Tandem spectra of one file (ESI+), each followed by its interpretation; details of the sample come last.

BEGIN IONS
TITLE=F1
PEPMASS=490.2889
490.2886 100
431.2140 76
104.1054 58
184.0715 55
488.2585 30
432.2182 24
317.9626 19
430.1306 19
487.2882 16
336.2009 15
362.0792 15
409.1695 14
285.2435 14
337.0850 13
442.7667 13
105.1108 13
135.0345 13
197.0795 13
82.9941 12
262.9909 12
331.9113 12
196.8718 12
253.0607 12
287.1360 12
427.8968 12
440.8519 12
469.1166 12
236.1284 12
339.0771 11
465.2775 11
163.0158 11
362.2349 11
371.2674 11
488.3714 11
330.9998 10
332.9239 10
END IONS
Mass differences fit C3H9N to 431.2140. Probably LPC 14:0, C22H46NO7P, as [M+Na]+. Elutes at 463 s.

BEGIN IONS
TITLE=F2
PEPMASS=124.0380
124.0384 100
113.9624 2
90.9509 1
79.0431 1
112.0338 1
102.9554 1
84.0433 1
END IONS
Ion formula probably C6H6NO2+. This scan alone may not settle the call. Elutes at 463 s.

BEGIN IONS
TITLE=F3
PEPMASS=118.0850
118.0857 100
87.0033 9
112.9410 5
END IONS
Ion formula probably C5H12NO2+. This scan alone may not settle the call. Elutes at 466 s.

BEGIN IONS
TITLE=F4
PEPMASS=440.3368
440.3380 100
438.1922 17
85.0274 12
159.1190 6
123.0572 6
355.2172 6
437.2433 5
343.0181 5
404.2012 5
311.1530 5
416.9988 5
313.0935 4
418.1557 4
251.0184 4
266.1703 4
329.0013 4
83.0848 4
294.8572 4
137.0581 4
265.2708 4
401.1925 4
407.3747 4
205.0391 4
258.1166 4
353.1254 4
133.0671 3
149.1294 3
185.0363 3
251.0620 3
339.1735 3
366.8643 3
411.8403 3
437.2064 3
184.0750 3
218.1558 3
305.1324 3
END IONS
Low-mass fragments fit 85.0274 C4H5O2+, 83.0848 C6H11+. No formula scored well. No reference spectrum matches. Elutes at 466 s.

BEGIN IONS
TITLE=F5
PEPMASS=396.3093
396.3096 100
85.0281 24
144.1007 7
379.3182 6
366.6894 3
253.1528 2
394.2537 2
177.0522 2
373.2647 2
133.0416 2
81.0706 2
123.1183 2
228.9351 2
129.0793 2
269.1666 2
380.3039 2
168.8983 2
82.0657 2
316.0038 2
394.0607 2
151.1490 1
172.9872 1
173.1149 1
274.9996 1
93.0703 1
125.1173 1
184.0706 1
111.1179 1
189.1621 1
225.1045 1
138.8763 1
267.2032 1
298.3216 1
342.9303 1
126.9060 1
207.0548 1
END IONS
Fragments: 177.0522 C10H9O3+, 144.1007 C7H14NO2+, 85.0281 C4H5O2+, 82.0657 C5H8N+. Ion formula probably C23H42NO4+. Class: Fatty Acyls. Elutes at 468 s.

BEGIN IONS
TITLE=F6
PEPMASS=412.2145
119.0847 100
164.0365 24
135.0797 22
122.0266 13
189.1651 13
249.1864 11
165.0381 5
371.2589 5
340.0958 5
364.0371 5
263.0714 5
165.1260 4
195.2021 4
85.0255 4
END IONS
Low-mass fragments fit 119.0847 C9H11+. Formula candidates: C21H34NO5S+ 0.51. Top candidate: [M+H]+ of C21H33NO5S. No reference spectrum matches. Elutes at 468 s.

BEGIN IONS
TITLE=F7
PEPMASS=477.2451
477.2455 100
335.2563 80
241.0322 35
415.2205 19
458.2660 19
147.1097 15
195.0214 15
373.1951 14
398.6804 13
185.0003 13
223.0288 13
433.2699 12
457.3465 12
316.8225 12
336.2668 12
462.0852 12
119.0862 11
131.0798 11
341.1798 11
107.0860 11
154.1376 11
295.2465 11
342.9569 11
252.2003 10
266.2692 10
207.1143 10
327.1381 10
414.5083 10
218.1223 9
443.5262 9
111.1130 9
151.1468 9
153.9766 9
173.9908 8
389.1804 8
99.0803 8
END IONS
Low-mass fragments fit 151.1468 C11H19+, 131.0798 C5H11N2O2+, 107.0860 C8H11+. No formula scored well. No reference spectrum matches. Elutes at 468 s.

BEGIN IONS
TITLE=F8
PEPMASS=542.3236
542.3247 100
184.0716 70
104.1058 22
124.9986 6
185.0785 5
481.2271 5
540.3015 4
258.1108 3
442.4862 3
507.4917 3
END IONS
Fragments: 258.1108 C15H16NO3+, 185.0785 C9H13O4+, 184.0716 C5H15NO4P+, 124.9986 C2H6O4P+, 104.1058 C5H14NO+. Probably LPC 20:5, C28H48NO7P, as [M+H]+. Elutes at 471 s.

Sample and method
Source: Mus musculus
MS platform: maXis
Health: autism spectrum disorder model
Project: CalTech murine model autism study 1st set
MassIVE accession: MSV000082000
